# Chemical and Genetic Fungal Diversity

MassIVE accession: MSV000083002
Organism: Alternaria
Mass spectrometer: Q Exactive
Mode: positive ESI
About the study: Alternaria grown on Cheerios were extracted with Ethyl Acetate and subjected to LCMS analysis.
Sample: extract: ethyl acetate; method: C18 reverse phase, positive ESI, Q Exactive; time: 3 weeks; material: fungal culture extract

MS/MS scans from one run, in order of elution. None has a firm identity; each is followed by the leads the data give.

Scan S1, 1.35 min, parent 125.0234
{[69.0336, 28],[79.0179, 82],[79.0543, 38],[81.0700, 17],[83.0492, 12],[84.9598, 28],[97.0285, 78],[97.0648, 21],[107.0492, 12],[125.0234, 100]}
C6H5O3+; most likely C6H4O3 as [M+H]+. No structure assigned.
Ranked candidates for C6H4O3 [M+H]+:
- 2,5-Furandicarboxaldehyde, O=Cc1ccc(C=O)o1 3%
- 6-oxopyran-3-carbaldehyde, O=Cc1ccc(=O)oc1 3%
- 2-(5-oxofuran-2-ylidene)acetaldehyde, O=CC=C1C=CC(=O)O1 3%
- 7,8-dioxabicyclo[4.2.0]octa-1,3,5-trien-2-ol, Oc1cccc2ooc12 3%
- other 88%
Annotated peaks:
- m/z 125.0234 precursor
- m/z 97.0285 C5H5O2+ loss of CO
- m/z 79.0179 C5H3O+ loss of CH2O2
- m/z 69.0336 C4H5O+ loss of C2O2

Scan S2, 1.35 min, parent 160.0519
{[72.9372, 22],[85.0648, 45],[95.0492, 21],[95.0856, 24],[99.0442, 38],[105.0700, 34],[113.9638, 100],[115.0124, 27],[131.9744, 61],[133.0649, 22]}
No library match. No confident formula. Fragments with one fitting formula: 95.0856 C7H11+, 95.0492 C6H7O+, 85.0648 C5H9O+.

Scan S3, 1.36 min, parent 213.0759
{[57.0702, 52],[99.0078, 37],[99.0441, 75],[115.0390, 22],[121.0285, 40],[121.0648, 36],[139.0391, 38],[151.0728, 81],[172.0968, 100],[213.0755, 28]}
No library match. No confident formula. Fragments with one fitting formula: 139.0391 C7H7O3+, 121.0648 C8H9O+, 115.0390 C5H7O3+, 99.0441 C5H7O2+, 99.0078 C4H3O3+, 57.0702 C4H9+.

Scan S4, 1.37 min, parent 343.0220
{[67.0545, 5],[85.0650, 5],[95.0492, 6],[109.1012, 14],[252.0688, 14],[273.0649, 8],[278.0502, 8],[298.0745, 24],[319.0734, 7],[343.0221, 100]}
Ion formula probably C12H14Cl2N2NaO4+. This ion alone may not settle the call.

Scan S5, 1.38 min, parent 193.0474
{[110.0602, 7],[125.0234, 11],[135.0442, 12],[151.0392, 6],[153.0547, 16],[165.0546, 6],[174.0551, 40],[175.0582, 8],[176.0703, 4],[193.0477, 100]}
Ion formula C8H10NaO4+; adduct and structure open. This ion alone may not settle the call.

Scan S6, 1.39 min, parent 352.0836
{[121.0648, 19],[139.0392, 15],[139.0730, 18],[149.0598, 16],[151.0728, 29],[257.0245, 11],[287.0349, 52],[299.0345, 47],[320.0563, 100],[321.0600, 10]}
C13H20Cl2N3O4+; most likely C13H16Cl2N2O4 as [M+NH4]+. No structure assigned. A better scan would help confirm this.
Ranked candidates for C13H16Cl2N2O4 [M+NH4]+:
- CC(=O)Nc1ccc(C(O)C(CO)NC(=O)C(Cl)Cl)cc1 47%
- other 53%
Annotated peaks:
- m/z 320.0563 C12H16Cl2N3O3+ loss of CH4O
- m/z 299.0345 C13H13Cl2N2O2+ loss of 2 H2O + NH3
- m/z 287.0349 C12H13Cl2N2O2+ loss of CH7NO2
- m/z 257.0245 C11H11Cl2N2O+ loss of C2H9NO3
- m/z 149.0598 C9H9O2+
- m/z 139.0392 C7H7O3+
- m/z 121.0648 C8H9O+

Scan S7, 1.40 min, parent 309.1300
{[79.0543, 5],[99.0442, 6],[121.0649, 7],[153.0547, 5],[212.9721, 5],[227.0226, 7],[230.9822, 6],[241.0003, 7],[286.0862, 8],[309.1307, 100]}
Ion formula probably C14H22NaO6+. A better scan would help confirm this.
Annotated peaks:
- m/z 309.1307 precursor
- m/z 153.0547 C8H9O3+
- m/z 121.0649 C8H9O+
- m/z 99.0442 C5H7O2+
- m/z 79.0543 C6H7+

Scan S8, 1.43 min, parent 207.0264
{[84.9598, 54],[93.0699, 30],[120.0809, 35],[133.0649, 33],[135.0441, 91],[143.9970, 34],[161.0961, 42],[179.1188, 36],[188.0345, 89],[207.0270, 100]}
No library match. No confident formula.

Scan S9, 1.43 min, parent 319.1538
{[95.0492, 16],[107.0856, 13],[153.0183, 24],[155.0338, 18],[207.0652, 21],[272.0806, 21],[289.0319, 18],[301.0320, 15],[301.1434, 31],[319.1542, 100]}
C18H23O5+; most likely C18H22O5 as [M+H]+. No structure assigned.
Annotated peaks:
- m/z 319.1542 precursor
- m/z 301.1434 C18H21O4+ loss of H2O
- m/z 207.0652 C11H11O4+
- m/z 155.0338 C7H7O4+
- m/z 153.0183 C7H5O4+
- m/z 107.0856 C8H11+
- m/z 95.0492 C6H7O+

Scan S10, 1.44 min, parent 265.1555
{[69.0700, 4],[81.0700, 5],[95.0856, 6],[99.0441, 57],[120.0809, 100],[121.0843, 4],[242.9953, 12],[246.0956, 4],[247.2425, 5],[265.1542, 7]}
Ion formula probably C14H21N2O3+.
Ranked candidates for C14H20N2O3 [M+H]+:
- Phenylalanylvaline, CC(C)C(NC(=O)C(N)Cc1ccccc1)C(=O)O 14%
- other 86%
Annotated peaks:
- m/z 265.1542 precursor
- m/z 120.0809 C8H10N+
- m/z 99.0441 C5H7O2+
- m/z 95.0856 C7H11+
- m/z 81.0700 C6H9+
- m/z 69.0700 C5H9+

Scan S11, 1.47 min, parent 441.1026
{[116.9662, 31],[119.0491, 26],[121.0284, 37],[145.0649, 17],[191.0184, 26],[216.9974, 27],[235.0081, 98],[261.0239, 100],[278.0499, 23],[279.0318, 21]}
Reads as metal adduct ion.

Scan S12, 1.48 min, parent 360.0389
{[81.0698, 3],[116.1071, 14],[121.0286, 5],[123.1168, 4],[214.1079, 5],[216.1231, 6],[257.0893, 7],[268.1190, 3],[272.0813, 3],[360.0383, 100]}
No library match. No confident formula. Fragments with one fitting formula: 123.1168 C9H15+, 116.1071 C6H14NO+, 81.0698 C6H9+.

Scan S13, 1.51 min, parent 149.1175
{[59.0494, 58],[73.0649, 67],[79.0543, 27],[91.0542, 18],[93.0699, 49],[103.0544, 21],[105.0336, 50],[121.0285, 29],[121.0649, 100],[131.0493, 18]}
C7H17O3+; most likely C7H16O3 as [M+H]+. No structure assigned.

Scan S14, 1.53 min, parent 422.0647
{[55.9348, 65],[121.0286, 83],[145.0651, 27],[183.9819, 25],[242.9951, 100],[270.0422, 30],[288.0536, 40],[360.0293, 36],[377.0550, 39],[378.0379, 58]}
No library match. No confident formula.

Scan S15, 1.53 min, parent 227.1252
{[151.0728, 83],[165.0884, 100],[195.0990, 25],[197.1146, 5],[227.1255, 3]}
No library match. No confident formula. Neutral losses: CH4O to 195.0990.

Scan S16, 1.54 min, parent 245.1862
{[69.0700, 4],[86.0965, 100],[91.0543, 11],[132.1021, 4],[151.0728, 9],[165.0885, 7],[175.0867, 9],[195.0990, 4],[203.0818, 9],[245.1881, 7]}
[M+H]+ of C12H24N2O3; a weak lead is H-Leu-Ile-OH, CCC(C)C(NC(=O)C(N)CC(C)C)C(=O)O or something close to it. Likely class: Carboxylic acids and derivatives.
Ranked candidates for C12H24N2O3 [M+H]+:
- Isoleucylisoleucine, CCC(C)C(N)C(=O)NC(C(=O)O)C(C)CC 9%
- H-Leu-Ile-OH, CCC(C)C(NC(=O)C(N)CC(C)C)C(=O)O 8%
- Leucylleucine, CC(C)CC(N)C(=O)NC(CC(C)C)C(=O)O 7%
- H-Ile-Leu-OH, CCC(C)C(N)C(=O)NC(CC(C)C)C(=O)O 5%
- other 71%
Annotated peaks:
- m/z 245.1881 precursor
- m/z 91.0543 C7H7+
- m/z 86.0965 C5H12N+
- m/z 69.0700 C5H9+

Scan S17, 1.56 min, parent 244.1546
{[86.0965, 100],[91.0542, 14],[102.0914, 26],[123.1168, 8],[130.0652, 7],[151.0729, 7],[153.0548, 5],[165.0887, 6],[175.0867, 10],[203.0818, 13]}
Ion formula probably C12H22NO4+.
Annotated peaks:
- m/z 123.1168 C9H15+
- m/z 91.0542 C7H7+

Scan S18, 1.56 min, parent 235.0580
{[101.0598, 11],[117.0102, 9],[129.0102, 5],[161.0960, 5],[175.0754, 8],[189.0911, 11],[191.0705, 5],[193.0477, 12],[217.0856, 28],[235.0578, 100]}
Ion formula probably C10H12NaO5+.

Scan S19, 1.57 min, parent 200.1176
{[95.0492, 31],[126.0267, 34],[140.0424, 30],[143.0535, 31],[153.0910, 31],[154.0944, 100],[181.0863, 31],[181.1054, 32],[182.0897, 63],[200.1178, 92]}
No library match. No confident formula.

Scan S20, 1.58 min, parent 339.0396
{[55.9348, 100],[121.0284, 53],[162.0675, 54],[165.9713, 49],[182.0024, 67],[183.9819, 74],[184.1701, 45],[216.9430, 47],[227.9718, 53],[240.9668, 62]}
Probably not a sample metabolite as such: iron adduct ion, FeC13H17NO6+.

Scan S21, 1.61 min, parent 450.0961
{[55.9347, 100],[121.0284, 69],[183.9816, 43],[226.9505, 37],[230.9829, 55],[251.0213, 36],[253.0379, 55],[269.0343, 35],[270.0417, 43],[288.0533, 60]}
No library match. No confident formula.

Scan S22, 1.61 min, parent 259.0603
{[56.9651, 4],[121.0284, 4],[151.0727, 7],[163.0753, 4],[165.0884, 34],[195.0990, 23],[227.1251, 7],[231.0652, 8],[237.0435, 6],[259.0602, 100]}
Ion formula C14H11O5+; adduct and structure open. A better scan would help confirm this.

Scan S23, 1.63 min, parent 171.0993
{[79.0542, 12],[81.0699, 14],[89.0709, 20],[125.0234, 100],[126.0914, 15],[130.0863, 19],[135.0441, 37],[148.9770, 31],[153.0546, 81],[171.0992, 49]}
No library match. No confident formula. Fragments with one fitting formula: 130.0863 C6H12NO2+, 126.0914 C7H12NO+.

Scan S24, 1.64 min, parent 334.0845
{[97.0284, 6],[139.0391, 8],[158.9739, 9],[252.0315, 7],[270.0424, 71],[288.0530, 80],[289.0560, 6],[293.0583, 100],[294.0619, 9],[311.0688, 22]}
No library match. No confident formula. Fragments with one fitting formula: 139.0391 C7H7O3+, 97.0284 C5H5O2+.

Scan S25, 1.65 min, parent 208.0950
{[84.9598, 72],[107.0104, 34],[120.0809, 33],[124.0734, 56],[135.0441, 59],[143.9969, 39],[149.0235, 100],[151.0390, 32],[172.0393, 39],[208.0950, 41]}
Ion formula probably C9H15NNaO3+. This ion alone may not settle the call.

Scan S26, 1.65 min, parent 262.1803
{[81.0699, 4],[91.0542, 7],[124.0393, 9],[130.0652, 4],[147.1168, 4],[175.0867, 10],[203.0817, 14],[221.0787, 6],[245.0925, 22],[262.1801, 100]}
Ion formula C16H24NO2+; adduct and structure open. A better scan would help confirm this.

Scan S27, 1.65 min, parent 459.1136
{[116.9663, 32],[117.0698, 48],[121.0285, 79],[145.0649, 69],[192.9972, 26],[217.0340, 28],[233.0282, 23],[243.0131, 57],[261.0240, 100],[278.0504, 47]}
Probably not a sample metabolite as such: calcium adduct ion, CaC14H26N3O10Na+.

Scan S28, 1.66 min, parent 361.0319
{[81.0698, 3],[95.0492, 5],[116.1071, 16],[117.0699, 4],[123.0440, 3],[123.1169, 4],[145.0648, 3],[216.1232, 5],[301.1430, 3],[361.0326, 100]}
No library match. No confident formula. Fragments with one fitting formula: 123.1169 C9H15+, 123.0440 C7H7O2+, 117.0699 C9H9+, 116.1071 C6H14NO+, 95.0492 C6H7O+, 81.0698 C6H9+.

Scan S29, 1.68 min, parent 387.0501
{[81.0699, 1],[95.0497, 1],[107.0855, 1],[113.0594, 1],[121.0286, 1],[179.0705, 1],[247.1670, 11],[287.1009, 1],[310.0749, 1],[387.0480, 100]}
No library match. No confident formula. Fragments with one fitting formula: 113.0594 C6H9O2+, 107.0855 C8H11+, 95.0497 C6H7O+, 81.0699 C6H9+.

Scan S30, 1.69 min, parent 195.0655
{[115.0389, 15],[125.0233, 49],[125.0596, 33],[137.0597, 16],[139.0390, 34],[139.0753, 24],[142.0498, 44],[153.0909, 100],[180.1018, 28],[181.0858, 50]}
C10H11O4+; most likely C10H10O4 as [M+H]+. No structure assigned. Some main peaks are unassigned, so the spectrum may be mixed.
